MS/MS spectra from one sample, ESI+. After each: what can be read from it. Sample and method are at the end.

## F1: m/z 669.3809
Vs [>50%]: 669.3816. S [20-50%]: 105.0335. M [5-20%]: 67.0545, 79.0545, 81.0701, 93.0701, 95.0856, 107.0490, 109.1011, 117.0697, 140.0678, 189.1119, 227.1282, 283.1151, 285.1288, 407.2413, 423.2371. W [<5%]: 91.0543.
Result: Fragments with one fitting formula: 117.0697 C9H9+, 109.1011 C8H13+, 95.0856 C7H11+, 93.0701 C7H9+, 91.0543 C7H7+, 81.0701 C6H9+, 79.0545 C6H7+, 67.0545 C5H7+. Possible markers: 91.0543 (benzyl or tropylium). Retention time: 269 s.

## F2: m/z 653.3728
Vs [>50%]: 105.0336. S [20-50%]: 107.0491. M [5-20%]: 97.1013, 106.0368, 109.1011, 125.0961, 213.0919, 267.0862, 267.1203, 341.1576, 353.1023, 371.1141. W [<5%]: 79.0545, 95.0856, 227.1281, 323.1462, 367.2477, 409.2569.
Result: Fragments with one fitting formula: 109.1011 C8H13+, 97.1013 C7H13+. Retention time: 270 s.

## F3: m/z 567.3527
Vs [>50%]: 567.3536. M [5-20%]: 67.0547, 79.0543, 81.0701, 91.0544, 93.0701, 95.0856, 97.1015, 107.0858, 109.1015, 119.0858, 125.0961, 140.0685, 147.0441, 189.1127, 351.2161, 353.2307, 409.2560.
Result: Fragments with one fitting formula: 119.0858 C9H11+, 109.1015 C8H13+, 107.0858 C8H11+, 97.1015 C7H13+, 95.0856 C7H11+, 93.0701 C7H9+, 91.0544 C7H7+, 81.0701 C6H9+, 79.0543 C6H7+, 67.0547 C5H7+. Possible markers: 91.0544 (benzyl or tropylium). Retention time: 270 s.

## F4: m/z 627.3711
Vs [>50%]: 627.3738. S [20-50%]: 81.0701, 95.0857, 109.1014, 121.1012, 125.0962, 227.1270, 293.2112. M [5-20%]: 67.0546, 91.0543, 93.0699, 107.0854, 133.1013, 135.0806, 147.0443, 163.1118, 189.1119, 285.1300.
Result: Fragments with one fitting formula: 135.0806 C9H11O+, 133.1013 C10H13+, 125.0962 C8H13O+, 121.1012 C9H13+, 109.1014 C8H13+, 107.0854 C8H11+, 95.0857 C7H11+, 93.0699 C7H9+, 91.0543 C7H7+, 81.0701 C6H9+, 67.0546 C5H7+. Possible markers: 91.0543 (benzyl or tropylium). Candidate ion formulas, none certain: C33H55O11+ (95% of fragment height). Retention time: 270 s.

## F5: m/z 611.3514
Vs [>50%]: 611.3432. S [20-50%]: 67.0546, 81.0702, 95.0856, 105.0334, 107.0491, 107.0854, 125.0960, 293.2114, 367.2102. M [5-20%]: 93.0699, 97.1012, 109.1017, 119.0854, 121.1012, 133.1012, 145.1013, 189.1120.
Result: Fragments with one fitting formula: 145.1013 C11H13+, 133.1012 C10H13+, 121.1012 C9H13+, 119.0854 C9H11+, 109.1017 C8H13+, 107.0854 C8H11+, 97.1012 C7H13+, 95.0856 C7H11+, 93.0699 C7H9+, 81.0702 C6H9+, 67.0546 C5H7+. Retention time: 271 s.

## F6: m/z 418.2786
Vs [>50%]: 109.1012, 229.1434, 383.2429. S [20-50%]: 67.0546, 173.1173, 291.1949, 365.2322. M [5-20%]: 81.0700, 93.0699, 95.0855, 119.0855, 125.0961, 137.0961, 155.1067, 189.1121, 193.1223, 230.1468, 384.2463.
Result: Ion C21H40NO7+, likely [M+NH4]+ of C21H36O7; structure open. This scan alone may not settle the call. Retention time: 273 s.
Assigned peaks: 383.2429 C21H35O6+ | 365.2322 C21H33O5+ | 291.1949 C18H27O3+ | 229.1434 C12H21O4+ | 193.1223 C12H17O2+ | 189.1121 C9H17O4+ | 173.1173 C9H17O3+ | 155.1067 C9H15O2+ | 137.0961 C9H13O+ | 125.0961 C8H13O+ | 119.0855 C9H11+ | 109.1012 C8H13+ | 95.0855 C7H11+ | 93.0699 C7H9+ | 81.0700 C6H9+ | 67.0546 C5H7+

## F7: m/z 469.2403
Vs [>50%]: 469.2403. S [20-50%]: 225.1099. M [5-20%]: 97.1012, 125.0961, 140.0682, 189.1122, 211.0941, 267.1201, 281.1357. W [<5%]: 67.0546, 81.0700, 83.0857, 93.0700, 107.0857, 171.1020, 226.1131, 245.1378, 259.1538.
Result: Tentative composition C22H38NaO9+. Retention time: 273 s.
Assigned peaks: 469.2403 C22H38NaO9+ (precursor) | 281.1357 C13H22NaO5+ | 267.1201 C12H20NaO5+ | 259.1538 C13H23O5+ | 245.1378 C12H21O5+ | 225.1099 C10H18NaO4+ | 211.0941 C9H16NaO4+ | 189.1122 C9H17O4+ | 171.1020 C9H15O3+ | 125.0961 C8H13O+ | 107.0857 C8H11+ | 97.1012 C7H13+ | 93.0700 C7H9+ | 83.0857 C6H11+ | 81.0700 C6H9+ | 67.0546 C5H7+

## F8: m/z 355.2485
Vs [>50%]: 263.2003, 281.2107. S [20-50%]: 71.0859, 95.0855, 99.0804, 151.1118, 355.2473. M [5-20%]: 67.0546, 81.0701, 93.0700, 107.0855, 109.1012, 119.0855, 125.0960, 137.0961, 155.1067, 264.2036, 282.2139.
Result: Ion C20H35O5+, likely [M+H]+ of C20H34O5; structure open. Retention time: 273 s.
Assigned peaks: 355.2473 C20H35O5+ (precursor) | 281.2107 C17H29O3+ | 263.2003 C17H27O2+ | 155.1067 C9H15O2+ | 151.1118 C10H15O+ | 137.0961 C9H13O+ | 125.0960 C8H13O+ | 119.0855 C9H11+ | 109.1012 C8H13+ | 107.0855 C8H11+ | 99.0804 C6H11O+ | 95.0855 C7H11+ | 93.0700 C7H9+ | 81.0701 C6H9+ | 71.0859 C5H11+ | 67.0546 C5H7+

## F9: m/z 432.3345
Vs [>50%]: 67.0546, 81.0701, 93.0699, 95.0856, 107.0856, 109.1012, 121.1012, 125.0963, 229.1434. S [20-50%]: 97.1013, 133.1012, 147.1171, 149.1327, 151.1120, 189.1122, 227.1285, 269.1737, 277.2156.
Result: Fragments with one fitting formula: 151.1120 C10H15O+, 149.1327 C11H17+, 147.1171 C11H15+, 133.1012 C10H13+, 125.0963 C8H13O+, 121.1012 C9H13+, 109.1012 C8H13+, 107.0856 C8H11+, 97.1013 C7H13+, 95.0856 C7H11+, 93.0699 C7H9+, 81.0701 C6H9+, 67.0546 C5H7+. Retention time: 274 s.

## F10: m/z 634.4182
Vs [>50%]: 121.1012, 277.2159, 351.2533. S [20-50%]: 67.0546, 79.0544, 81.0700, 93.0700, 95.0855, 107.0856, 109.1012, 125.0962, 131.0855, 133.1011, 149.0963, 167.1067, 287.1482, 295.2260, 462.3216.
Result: Fragments with one fitting formula: 149.0963 C10H13O+, 133.1011 C10H13+, 131.0855 C10H11+, 125.0962 C8H13O+, 121.1012 C9H13+, 109.1012 C8H13+, 107.0856 C8H11+, 95.0855 C7H11+, 93.0700 C7H9+, 81.0700 C6H9+, 79.0544 C6H7+, 67.0546 C5H7+. Retention time: 274 s.

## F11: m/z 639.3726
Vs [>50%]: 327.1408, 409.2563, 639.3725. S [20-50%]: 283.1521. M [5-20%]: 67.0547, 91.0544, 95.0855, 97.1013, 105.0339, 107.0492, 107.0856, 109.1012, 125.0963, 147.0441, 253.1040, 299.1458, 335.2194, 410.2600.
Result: Fragments with one fitting formula: 125.0963 C8H13O+, 109.1012 C8H13+, 107.0856 C8H11+, 97.1013 C7H13+, 95.0855 C7H11+, 91.0544 C7H7+, 67.0547 C5H7+. Retention time: 274 s.

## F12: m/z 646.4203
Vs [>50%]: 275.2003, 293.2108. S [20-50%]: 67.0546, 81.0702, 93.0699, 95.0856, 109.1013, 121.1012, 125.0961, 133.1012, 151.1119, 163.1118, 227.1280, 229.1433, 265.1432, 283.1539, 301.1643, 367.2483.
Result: Fragments with one fitting formula: 151.1119 C10H15O+, 133.1012 C10H13+, 121.1012 C9H13+, 109.1013 C8H13+, 95.0856 C7H11+, 93.0699 C7H9+, 81.0702 C6H9+, 67.0546 C5H7+. Candidate ion formulas, none certain: C37H61NO6P+ (100% of fragment height). Retention time: 276 s.

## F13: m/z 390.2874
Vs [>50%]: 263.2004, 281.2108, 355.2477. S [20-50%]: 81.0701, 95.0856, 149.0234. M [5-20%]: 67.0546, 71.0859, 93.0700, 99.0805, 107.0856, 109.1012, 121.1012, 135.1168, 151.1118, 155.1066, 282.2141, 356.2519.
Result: Fragments with one fitting formula: 151.1118 C10H15O+, 135.1168 C10H15+, 121.1012 C9H13+, 109.1012 C8H13+, 107.0856 C8H11+, 95.0856 C7H11+, 93.0700 C7H9+, 81.0701 C6H9+, 71.0859 C5H11+, 67.0546 C5H7+. Retention time: 276 s.

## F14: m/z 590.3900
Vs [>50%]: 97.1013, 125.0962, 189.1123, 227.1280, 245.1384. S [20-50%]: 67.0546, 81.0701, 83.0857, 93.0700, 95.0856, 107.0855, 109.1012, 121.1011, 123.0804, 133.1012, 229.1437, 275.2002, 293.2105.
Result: Candidate ion formulas, none certain: C30H56NO10+ (100% of fragment height). If C30H56NO10+: assigned ions: 293.2105 C18H29O3+, 275.2002 C18H27O2+, 245.1384 C12H21O5+, 229.1437 C12H21O4+, 227.1280 C12H19O4+, 189.1123 C9H17O4+, 133.1012 C10H13+, 125.0962 C8H13O+, 123.0804 C8H11O+, 121.1011 C9H13+, 109.1012 C8H13+, 107.0855 C8H11+, 97.1013 C7H13+, 95.0856 C7H11+, 93.0700 C7H9+, 83.0857 C6H11+, 81.0701 C6H9+, 67.0546 C5H7+. Retention time: 277 s.

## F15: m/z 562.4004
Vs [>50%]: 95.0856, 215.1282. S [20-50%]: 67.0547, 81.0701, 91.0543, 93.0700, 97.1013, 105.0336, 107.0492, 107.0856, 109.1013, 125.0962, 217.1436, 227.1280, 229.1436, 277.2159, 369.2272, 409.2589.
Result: Fragments with one fitting formula: 125.0962 C8H13O+, 109.1013 C8H13+, 107.0856 C8H11+, 107.0492 C7H7O+, 97.1013 C7H13+, 95.0856 C7H11+, 93.0700 C7H9+, 91.0543 C7H7+, 81.0701 C6H9+, 67.0547 C5H7+. Possible markers: 91.0543 (benzyl or tropylium). Retention time: 277 s.

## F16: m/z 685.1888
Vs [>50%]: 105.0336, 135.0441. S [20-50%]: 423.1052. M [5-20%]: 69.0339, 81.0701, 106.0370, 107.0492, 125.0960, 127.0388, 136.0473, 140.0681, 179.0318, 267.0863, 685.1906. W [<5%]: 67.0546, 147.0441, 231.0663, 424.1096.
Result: Fragments with one fitting formula: 81.0701 C6H9+, 69.0339 C4H5O+. Retention time: 277 s.

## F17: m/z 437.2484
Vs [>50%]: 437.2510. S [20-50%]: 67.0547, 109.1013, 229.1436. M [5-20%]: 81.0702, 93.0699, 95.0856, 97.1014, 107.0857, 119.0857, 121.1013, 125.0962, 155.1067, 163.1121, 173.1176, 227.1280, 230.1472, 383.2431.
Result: Fragments with one fitting formula: 173.1176 C9H17O3+, 163.1121 C11H15O+, 155.1067 C9H15O2+, 125.0962 C8H13O+, 121.1013 C9H13+, 119.0857 C9H11+, 109.1013 C8H13+, 107.0857 C8H11+, 97.1014 C7H13+, 95.0856 C7H11+, 93.0699 C7H9+, 81.0702 C6H9+, 67.0547 C5H7+. Candidate ion formulas, none certain: C19H37N2O9+ (90% of fragment height). Retention time: 278 s.

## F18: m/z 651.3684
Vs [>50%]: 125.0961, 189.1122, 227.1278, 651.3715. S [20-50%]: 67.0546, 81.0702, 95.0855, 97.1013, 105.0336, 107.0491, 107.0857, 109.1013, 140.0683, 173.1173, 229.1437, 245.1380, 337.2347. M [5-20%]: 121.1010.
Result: Fragments with one fitting formula: 121.1010 C9H13+, 109.1013 C8H13+, 107.0857 C8H11+, 97.1013 C7H13+, 95.0855 C7H11+, 81.0702 C6H9+, 67.0546 C5H7+. Retention time: 278 s.

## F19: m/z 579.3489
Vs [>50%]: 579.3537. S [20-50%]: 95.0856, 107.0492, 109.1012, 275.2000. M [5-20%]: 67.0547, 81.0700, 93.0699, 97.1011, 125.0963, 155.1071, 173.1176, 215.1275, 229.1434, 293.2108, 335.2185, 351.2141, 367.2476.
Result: Tentative composition C30H52NaO9+. Another ion of the same compound would help confirm this. Retention time: 280 s.
Assigned peaks: 579.3537 C30H52NaO9+ (precursor) | 351.2141 C18H32NaO5+ | 335.2185 C18H32NaO4+ | 293.2108 C18H29O3+ | 275.2000 C18H27O2+ | 229.1434 C12H21O4+ | 215.1275 C11H19O4+ | 173.1176 C9H17O3+ | 155.1071 C9H15O2+ | 125.0963 C8H13O+ | 109.1012 C8H13+ | 107.0492 C7H7O+ | 97.1011 C7H13+ | 95.0856 C7H11+ | 93.0699 C7H9+ | 81.0700 C6H9+ | 67.0547 C5H7+

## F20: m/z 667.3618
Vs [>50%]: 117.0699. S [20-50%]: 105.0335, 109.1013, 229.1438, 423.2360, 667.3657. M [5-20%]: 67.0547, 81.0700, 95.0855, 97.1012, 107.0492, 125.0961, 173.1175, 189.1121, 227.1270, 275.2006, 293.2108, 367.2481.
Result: Fragments with one fitting formula: 173.1175 C9H17O3+, 117.0699 C9H9+, 109.1013 C8H13+, 107.0492 C7H7O+, 97.1012 C7H13+, 95.0855 C7H11+, 81.0700 C6H9+, 67.0547 C5H7+. Candidate ion formulas, none certain: C42H51O7+ (100% of fragment height). Retention time: 280 s.

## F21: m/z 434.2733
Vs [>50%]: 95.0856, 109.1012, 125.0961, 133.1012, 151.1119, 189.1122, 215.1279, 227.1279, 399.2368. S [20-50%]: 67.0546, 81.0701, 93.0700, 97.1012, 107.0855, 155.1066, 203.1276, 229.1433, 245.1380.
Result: Tentative composition C21H40NO8+. Retention time: 281 s.
Assigned peaks: 399.2368 C21H35O7+ | 245.1380 C12H21O5+ | 229.1433 C12H21O4+ | 227.1279 C12H19O4+ | 215.1279 C11H19O4+ | 203.1276 C10H19O4+ | 189.1122 C9H17O4+ | 155.1066 C9H15O2+ | 151.1119 C10H15O+ | 133.1012 C10H13+ | 125.0961 C8H13O+ | 109.1012 C8H13+ | 107.0855 C8H11+ | 97.1012 C7H13+ | 95.0856 C7H11+ | 93.0700 C7H9+ | 81.0701 C6H9+ | 67.0546 C5H7+

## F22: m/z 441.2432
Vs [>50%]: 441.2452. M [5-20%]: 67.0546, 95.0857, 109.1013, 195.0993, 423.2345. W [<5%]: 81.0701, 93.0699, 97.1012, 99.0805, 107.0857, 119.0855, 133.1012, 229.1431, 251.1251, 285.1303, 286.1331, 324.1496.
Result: Precursor loses H2O to 423.2345. Fragments with one fitting formula: 133.1012 C10H13+, 119.0855 C9H11+, 109.1013 C8H13+, 107.0857 C8H11+, 99.0805 C6H11O+, 97.1012 C7H13+, 95.0857 C7H11+, 93.0699 C7H9+, 81.0701 C6H9+, 67.0546 C5H7+. Retention time: 282 s.

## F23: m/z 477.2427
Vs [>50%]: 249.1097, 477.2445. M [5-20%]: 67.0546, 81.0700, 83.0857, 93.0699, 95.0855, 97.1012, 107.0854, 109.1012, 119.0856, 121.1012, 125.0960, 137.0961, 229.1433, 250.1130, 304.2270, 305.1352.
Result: Tentative composition C24H38NaO8+. Another ion of the same compound would help confirm this. Retention time: 282 s.
Assigned peaks: 477.2445 C24H38NaO8+ (precursor) | 305.1352 C15H22NaO5+ | 249.1097 C12H18NaO4+ | 229.1433 C12H21O4+ | 137.0961 C9H13O+ | 125.0960 C8H13O+ | 121.1012 C9H13+ | 119.0856 C9H11+ | 109.1012 C8H13+ | 107.0854 C8H11+ | 97.1012 C7H13+ | 95.0855 C7H11+ | 93.0699 C7H9+ | 83.0857 C6H11+ | 81.0700 C6H9+ | 67.0546 C5H7+

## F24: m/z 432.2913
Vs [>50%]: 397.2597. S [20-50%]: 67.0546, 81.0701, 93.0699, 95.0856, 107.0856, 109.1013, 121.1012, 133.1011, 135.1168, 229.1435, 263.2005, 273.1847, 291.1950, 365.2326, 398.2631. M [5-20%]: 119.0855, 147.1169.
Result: Fragments with one fitting formula: 147.1169 C11H15+, 135.1168 C10H15+, 133.1011 C10H13+, 121.1012 C9H13+, 119.0855 C9H11+, 109.1013 C8H13+, 107.0856 C8H11+, 95.0856 C7H11+, 93.0699 C7H9+, 81.0701 C6H9+, 67.0546 C5H7+. Retention time: 283 s.

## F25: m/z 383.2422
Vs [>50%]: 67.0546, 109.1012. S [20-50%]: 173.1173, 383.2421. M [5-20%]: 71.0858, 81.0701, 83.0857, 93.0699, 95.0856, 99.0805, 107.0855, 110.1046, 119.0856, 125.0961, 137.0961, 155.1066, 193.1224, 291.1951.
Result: Tentative composition C21H35O6+. This scan alone may not settle the call. Retention time: 284 s.
Assigned peaks: 383.2421 C21H35O6+ (precursor) | 291.1951 C18H27O3+ | 193.1224 C12H17O2+ | 173.1173 C9H17O3+ | 155.1066 C9H15O2+ | 137.0961 C9H13O+ | 125.0961 C8H13O+ | 119.0856 C9H11+ | 109.1012 C8H13+ | 107.0855 C8H11+ | 99.0805 C6H11O+ | 95.0856 C7H11+ | 93.0699 C7H9+ | 83.0857 C6H11+ | 81.0701 C6H9+ | 71.0858 C5H11+ | 67.0546 C5H7+

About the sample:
Sample origin: Mus musculus
Instrument: Q Exactive
This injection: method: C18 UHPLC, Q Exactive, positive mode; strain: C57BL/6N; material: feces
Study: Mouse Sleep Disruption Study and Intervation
